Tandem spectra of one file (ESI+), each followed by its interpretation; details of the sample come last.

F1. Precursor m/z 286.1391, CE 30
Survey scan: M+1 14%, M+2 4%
70.0658	28	C4H8N+
116.0707	10	C5H10NO2+
127.0866	14	C6H11N2O+
132.0113	13
141.1020	44	C7H13N2O+
155.0813	16	C7H11N2O2+
169.0969	25	C8H13N2O2+
197.0918	15	C9H13N2O3+ (loss of C3H7NO2)
211.1074	100	C10H15N2O3+ (loss of C2H5NO2)
212.1108	11
Assignment: Ion C12H20N3O5+, likely [M+H]+ of C12H19N3O5; structure open. Class: Carboxylic acids and derivatives. Confidence 0.75. RT = 4.3 min

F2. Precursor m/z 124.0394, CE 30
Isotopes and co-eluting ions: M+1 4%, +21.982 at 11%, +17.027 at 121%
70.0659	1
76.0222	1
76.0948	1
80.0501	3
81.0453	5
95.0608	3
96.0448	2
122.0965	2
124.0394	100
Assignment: Ion C6H6NO2+, likely [M+H]+ of C6H5NO2; structure open. RT = 4.3 min

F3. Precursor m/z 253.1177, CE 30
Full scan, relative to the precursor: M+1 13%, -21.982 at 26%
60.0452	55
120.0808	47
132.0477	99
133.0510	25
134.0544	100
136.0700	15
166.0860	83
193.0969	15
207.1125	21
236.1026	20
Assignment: Composition C12H17N2O4+; not identified further. RT = 4.3 min

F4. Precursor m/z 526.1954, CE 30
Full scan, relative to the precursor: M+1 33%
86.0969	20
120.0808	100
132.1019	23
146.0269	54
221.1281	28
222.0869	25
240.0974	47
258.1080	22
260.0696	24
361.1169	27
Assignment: By mass alone: 132.1019 C6H14NO2+, 120.0808 C8H10N+, 86.0969 C5H12N+. Often a marker: 120.0808 (phenylalanine immonium), 86.0969 (leucine or isoleucine immonium); isomers are possible. Formula: undetermined. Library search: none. RT = 4.3 min

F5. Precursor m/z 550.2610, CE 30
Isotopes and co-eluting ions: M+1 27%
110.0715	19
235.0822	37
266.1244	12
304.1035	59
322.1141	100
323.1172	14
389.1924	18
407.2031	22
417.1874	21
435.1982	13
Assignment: By mass alone: 110.0715 C5H8N3+. Often a marker: 110.0715 (histidine immonium); isomers are possible. Formula: undetermined. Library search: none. RT = 4.4 min

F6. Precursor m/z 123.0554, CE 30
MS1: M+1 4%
74.0793	4
76.0222	3
76.0949	10
81.0453	62	C4H5N2+ (loss of C2H2O)
82.0487	3
92.0169	3
95.0608	35	C5H7N2+ (loss of CO)
96.0448	3	C5H6NO+ (loss of HCN)
121.0841	6
123.0554	100	precursor
Assignment: Ion C6H7N2O+, likely [M+H]+ of C6H6N2O; structure open. Confidence 0.86. RT = 4.4 min.
Possible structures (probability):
  2-Acetylpyrazine, CC(=O)c1cnccn1 as [M+H]+ (0.30)
  imidazole propionate, O=C(O)CCc1c[nH]cn1 as [M+H-H2O]+ (0.07)
  none of these (0.63)

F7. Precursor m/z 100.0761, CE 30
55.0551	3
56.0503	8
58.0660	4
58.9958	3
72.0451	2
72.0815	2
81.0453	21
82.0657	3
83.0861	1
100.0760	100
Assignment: Ion C5H10NO+, likely [M+H]+ of C5H9NO; structure open. RT = 4.4 min

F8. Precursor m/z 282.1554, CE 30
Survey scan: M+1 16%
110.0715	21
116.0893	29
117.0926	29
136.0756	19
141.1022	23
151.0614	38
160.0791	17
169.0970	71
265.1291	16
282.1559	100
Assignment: Mass differences fit NH3 to 265.1291. By mass alone: 151.0614 C6H7N4O+, 141.1022 C7H13N2O+, 110.0715 C5H8N3+. Often a marker: 110.0715 (histidine immonium); isomers are possible. Formula: undetermined. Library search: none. RT = 4.4 min

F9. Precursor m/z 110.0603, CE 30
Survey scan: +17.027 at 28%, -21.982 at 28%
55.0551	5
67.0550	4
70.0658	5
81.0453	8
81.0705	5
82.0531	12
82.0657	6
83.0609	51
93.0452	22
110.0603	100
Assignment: Best ion formula, uncertain: C6H8NO+. Another ion of the same compound would help confirm this. RT = 4.4 min

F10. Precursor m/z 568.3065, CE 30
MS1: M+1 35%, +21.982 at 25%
70.0658	27	C4H8N+
86.0969	30	C5H12N+
88.0398	57	C3H6NO2+
116.0708	16	C5H10NO2+
209.1031	14
213.1231	100	C10H17N2O3+
225.0980	17
240.9654	12
243.1084	44
356.1922	10	C15H26N5O5+
Assignment: Tentatively CCC(C)C(NC(=O)C(CC(N)=O)NC(=O)C(N)CCC(N)=O)C(=O)N1CCCC1C(=O)N1CCCC1C(=O)O or a related isomer (C25H41N7O8, [M+H]+). Confidence 0.52. RT = 4.4 min.
Possible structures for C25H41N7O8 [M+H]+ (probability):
  CCC(C)C(NC(=O)C(CC(N)=O)NC(=O)C(N)CCC(N)=O)C(=O)N1CCCC1C(=O)N1CCCC1C(=O)O (0.32)
  CC(C)CC(NC(=O)C(CC(N)=O)NC(=O)C(N)CCC(N)=O)C(=O)N1CCCC1C(=O)N1CCCC1C(=O)O (in silico) (0.04)
  none of these (0.64)

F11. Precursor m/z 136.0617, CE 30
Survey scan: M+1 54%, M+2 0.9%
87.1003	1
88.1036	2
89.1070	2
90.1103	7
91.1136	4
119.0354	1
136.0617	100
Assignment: Mass differences fit NH3 to 119.0354. By mass alone: 119.0354 C5H3N4+. Formula: undetermined. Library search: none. RT = 4.4 min

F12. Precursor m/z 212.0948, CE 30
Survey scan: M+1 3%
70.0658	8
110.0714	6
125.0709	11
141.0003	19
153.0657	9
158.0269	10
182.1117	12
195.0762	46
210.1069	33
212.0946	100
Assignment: Best ion formula, uncertain: C7H18NO4S+. The call may need more than this one scan. RT = 4.5 min

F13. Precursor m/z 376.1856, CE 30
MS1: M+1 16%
70.0659	100	C4H8N+
84.0813	11	C5H10N+
86.0969	18	C5H12N+
116.0708	31	C5H10NO2+
132.1019	18	C6H14NO2+
136.0756	17	C8H10NO+
209.1031	20
233.1281	86	C13H17N2O2+
234.1316	13
261.1230	12	C14H17N2O3+
Assignment: Tentatively Pro-Tyr-Pro, O=C(NC(Cc1ccc(O)cc1)C(=O)N1CCCC1C(=O)O)C1CCCN1 or a related isomer (C19H25N3O5, [M+H]+). Confidence 0.52. RT = 4.5 min.
Possible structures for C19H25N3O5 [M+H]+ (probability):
  Pro-Tyr-Pro, O=C(NC(Cc1ccc(O)cc1)C(=O)N1CCCC1C(=O)O)C1CCCN1 (0.41)
  none of these (0.59)

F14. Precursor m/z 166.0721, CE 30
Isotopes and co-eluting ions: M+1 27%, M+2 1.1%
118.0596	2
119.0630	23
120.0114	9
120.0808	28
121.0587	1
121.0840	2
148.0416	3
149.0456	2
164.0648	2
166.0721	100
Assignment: By mass alone: 149.0456 C6H5N4O+, 120.0808 C8H10N+. Often a marker: 120.0808 (phenylalanine immonium); isomers are possible. Formula: undetermined. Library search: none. RT = 4.6 min

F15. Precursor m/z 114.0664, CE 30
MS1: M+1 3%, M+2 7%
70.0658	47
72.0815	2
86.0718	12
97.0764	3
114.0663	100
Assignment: Composition C4H8N3O+; not identified further. RT = 4.7 min

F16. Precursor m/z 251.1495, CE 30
110.0715	45	C5H8N3+
132.0477	51
166.0609	18	C7H8N3O2+ (loss of C5H11N)
178.1337	15	C10H16N3+ (loss of C2H3NO2)
206.0923	12	C10H12N3O2+ (loss of C2H7N)
223.1550	19	C11H19N4O+ (loss of CO)
233.1039	18
235.0822	36
249.1240	11
251.1498	100	precursor
Assignment: Best ion formula, uncertain: C12H19N4O2+. May be an in-source fragment. Confidence 0.81. RT = 4.7 min

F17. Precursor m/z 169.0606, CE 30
99.0556	98	C4H7N2O+ (loss of C3H2O2)
100.0589	5
120.0808	12
121.0841	11
125.0709	5	C6H9N2O+ (loss of CO2)
127.0502	60	C5H7N2O2+ (loss of C2H2O)
152.0341	35	C7H6NO3+ (loss of NH3)
167.0755	100
167.1540	8
169.0606	31	precursor
Assignment: Composition C7H9N2O3+; not identified further. Confidence 0.98. The spectrum may be mixed. RT = 4.8 min

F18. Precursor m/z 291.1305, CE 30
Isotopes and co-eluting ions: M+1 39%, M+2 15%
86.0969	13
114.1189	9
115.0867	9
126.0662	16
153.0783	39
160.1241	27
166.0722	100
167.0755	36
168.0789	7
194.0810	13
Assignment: By mass alone: 126.0662 C5H8N3O+, 115.0867 C5H11N2O+, 86.0969 C5H12N+. Formula: undetermined. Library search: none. RT = 4.8 min

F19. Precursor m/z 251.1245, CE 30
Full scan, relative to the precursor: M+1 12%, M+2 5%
110.0715	6	C5H8N3+
126.0662	100	C5H8N3O+
127.0696	5
132.0477	3
233.1041	4
235.0823	8
249.1232	4
Assignment: Tentatively 5-methylcytosine, Cc1cnc(=O)[nH]c1N or a related isomer (C5H7N3O, [2M+H]+). Another ion of the same compound would help confirm this. Confidence 0.52. RT = 4.8 min

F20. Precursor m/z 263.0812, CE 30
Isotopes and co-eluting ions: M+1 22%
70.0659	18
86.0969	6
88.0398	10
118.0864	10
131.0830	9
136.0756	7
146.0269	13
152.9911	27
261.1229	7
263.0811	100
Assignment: By mass alone: 136.0756 C8H10NO+, 118.0864 C5H12NO2+, 88.0398 C3H6NO2+, 86.0969 C5H12N+, 70.0659 C4H8N+. Often a marker: 136.0756 (tyrosine immonium), 86.0969 (leucine or isoleucine immonium), 70.0659 (proline immonium); isomers are possible. Formula: undetermined. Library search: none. RT = 4.9 min

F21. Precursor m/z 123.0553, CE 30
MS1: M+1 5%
62.0839	3
74.0792	3
76.0948	22
81.0453	62	C4H5N2+ (loss of C2H2O)
82.0486	3
95.0608	34	C5H7N2+ (loss of CO)
96.0448	18	C5H6NO+ (loss of HCN)
104.0579	4
121.0842	23
123.0554	100	precursor
Assignment: Ion C6H7N2O+, likely [M+H]+ of C6H6N2O; structure open. Confidence 0.85. RT = 4.9 min.
Possible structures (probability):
  2-Acetylpyrazine, CC(=O)c1cnccn1 as [M+H]+ (0.30)
  imidazole propionate, O=C(O)CCc1c[nH]cn1 as [M+H-H2O]+ (0.07)
  none of these (0.63)

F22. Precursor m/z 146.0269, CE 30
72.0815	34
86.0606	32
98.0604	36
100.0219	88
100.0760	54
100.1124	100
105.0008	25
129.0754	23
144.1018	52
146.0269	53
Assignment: Ion C5H8NO2S+, likely [M+H]+ of C5H7NO2S; structure open. The spectrum may be mixed. RT = 4.9 min

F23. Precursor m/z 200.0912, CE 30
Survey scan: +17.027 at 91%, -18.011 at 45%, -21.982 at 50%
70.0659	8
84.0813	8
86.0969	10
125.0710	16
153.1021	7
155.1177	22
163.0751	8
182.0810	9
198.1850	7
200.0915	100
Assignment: Best ion formula, uncertain: C9H14NO4+. Another ion of the same compound would help confirm this. RT = 4.9 min

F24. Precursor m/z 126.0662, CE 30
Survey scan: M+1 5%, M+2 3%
83.0609	2	C4H7N2+ (loss of HNCO)
108.0558	1	C5H6N3+ (loss of H2O)
109.0398	3	C5H5N2O+ (loss of NH3)
126.0662	100	precursor
Assignment: [M+H]+ of C5H7N3O; best candidate, uncertain: 5-methylcytosine, Cc1cnc(=O)[nH]c1N. Confidence 0.52. RT = 5.0 min.
Possible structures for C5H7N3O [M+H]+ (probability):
  5-methylcytosine, Cc1cnc(=O)[nH]c1N (0.52)
  1-Methylcytosine, Cn1ccc(N)nc1=O (0.04)
  none of these (0.44)

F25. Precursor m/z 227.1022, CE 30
70.0658	17	C4H8N+
92.0621	100	C7H8+•
93.0654	24
116.0707	11	C5H10NO2+
118.0411	12	C8H6O+•
181.0969	13	C9H13N2O2+ (loss of CH2O2)
191.1201	15
208.1273	11
209.0918	12	C10H13N2O3+ (loss of H2O)
209.1306	22
Assignment: Ion C10H15N2O4+, likely [M+H]+ of C10H14N2O4; structure open. Confidence 0.78. The spectrum may be mixed. RT = 5.0 min

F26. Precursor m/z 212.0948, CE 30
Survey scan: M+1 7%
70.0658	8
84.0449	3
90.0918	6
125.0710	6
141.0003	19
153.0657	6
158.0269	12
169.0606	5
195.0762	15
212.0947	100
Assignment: Best ion formula, uncertain: C7H18NO4S+. The call may need more than this one scan. RT = 5.0 min

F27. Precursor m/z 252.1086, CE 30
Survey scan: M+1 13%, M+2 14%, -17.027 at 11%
110.0715	18	C5H8N3+
115.0867	33	C5H11N2O+
126.0662	100	C5H8N3O+
162.0772	43	C7H8N5+ (loss of C3H6O3)
233.1044	29
234.0980	16	C10H12N5O2+ (loss of H2O)
234.1082	12
235.0822	33	C10H11N4O3+ (loss of NH3)
235.1107	20
252.1086	79	precursor
Assignment: Ion C10H14N5O3+, likely [M+H]+ of C10H13N5O3; structure open. Confidence 0.76. RT = 5.0 min

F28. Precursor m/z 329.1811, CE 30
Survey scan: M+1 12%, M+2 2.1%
70.0658	7	C4H8N+
72.0815	24	C4H10N+
115.0867	5	C5H11N2O+
116.0707	38	C5H10NO2+
127.0865	5	C6H11N2O+
141.1020	11	C7H13N2O+
169.0969	18	C8H13N2O2+
186.1234	100	C8H16N3O2+
187.1269	8
214.1181	7	C9H16N3O3+
Assignment: Tentatively Asn-Val-Pro, CC(C)C(NC(=O)C(N)CC(N)=O)C(=O)N1CCCC1C(=O)O or a related isomer (C14H24N4O5, [M+H]+). Confidence 0.60. RT = 5.1 min.
Possible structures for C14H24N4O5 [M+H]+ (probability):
  Asn-Val-Pro, CC(C)C(NC(=O)C(N)CC(N)=O)C(=O)N1CCCC1C(=O)O (0.60)
  none of these (0.40)

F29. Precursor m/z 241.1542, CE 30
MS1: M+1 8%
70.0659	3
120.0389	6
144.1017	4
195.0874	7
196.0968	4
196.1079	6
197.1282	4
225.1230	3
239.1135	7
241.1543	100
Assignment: Best ion formula, uncertain: C12H21N2O3+. The call may need more than this one scan. RT = 5.1 min

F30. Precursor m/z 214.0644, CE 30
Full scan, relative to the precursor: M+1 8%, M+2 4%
70.0658	100	C4H8N+
83.0609	14	C4H7N2+
95.0608	26	C5H7N2+
110.0715	26	C5H8N3+
141.0003	39	C6H5O2S+ (loss of C2H7N3)
158.0269	22	C6H8NO2S+ (loss of C2H4N2)
166.0974	15	C8H12N3O+ (loss of OS)
170.0744	52	C7H12N3S+ (loss of CO2)
212.1029	12
214.0631	46	precursor
Assignment: Ion C8H12N3O2S+, likely [M+H]+ of C8H11N3O2S; structure open. A better scan would help confirm this. Confidence 0.73. RT = 5.1 min

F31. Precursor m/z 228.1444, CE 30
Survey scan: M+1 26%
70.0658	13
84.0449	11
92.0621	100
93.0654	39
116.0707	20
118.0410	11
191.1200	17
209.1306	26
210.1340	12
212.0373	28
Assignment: Formula: undetermined. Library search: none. RT = 5.1 min

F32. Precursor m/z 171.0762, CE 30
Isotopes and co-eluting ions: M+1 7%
80.9634	3
96.0686	6
124.0943	1
125.0710	16	C6H9N2O+ (loss of CH2O2)
125.0975	2
126.0743	1
126.1009	5
127.1042	1
153.0656	1	C7H9N2O2+ (loss of H2O)
171.0762	100	precursor
Assignment: Ion C7H11N2O3+, likely [M+H]+ of C7H10N2O3; structure open. A better scan would help confirm this. Confidence 0.89. RT = 5.2 min.
Possible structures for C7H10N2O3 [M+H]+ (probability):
  1-methyl-5-imidazolelactic acid, Cn1cncc1CC(O)C(=O)O (0.26)
  none of these (0.74)

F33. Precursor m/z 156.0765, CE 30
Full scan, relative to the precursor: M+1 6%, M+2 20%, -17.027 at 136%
86.0605	21	C4H8NO+ (loss of C2H2N2O)
111.0555	5	C5H7N2O+ (loss of CH3NO)
111.0812	7
114.0728	5
128.0818	100	C5H10N3O+ (loss of CO)
129.0852	6
138.0660	3
140.0704	5
141.0643	11
156.0766	60	precursor
Assignment: Ion C6H10N3O2+, likely [M+H]+ of C6H9N3O2; structure open. Confidence 0.78. RT = 5.3 min

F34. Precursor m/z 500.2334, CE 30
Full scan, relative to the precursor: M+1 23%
70.0658	6	C4H8N+
72.0815	100	C4H10N+
74.0607	9	C3H8NO+
116.0707	35	C5H10NO2+
215.1387	6	C10H19N2O3+
240.0974	5	C10H14N3O4+
258.1079	8	C10H16N3O5+
268.0922	52	C11H14N3O5+
286.1028	22	C11H16N3O6+
339.1656	13
Assignment: Best ion formula, uncertain: C21H34N5O9+. Confidence 0.69. RT = 5.3 min

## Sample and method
Source: Mus musculus gut microbiota
Mass spectrometer: Thermo Q Exactive Orbitrap
Time: 24 h
Treatment: 13C-inulin
Method: HILIC positive mode
Dose: 4 g/L
Material: culture medium of fecal microbiota
This injection: chromatography: HILIC; SeQuant ZIC-HILIC (150 x 2.1mm, 5um)
Dataset: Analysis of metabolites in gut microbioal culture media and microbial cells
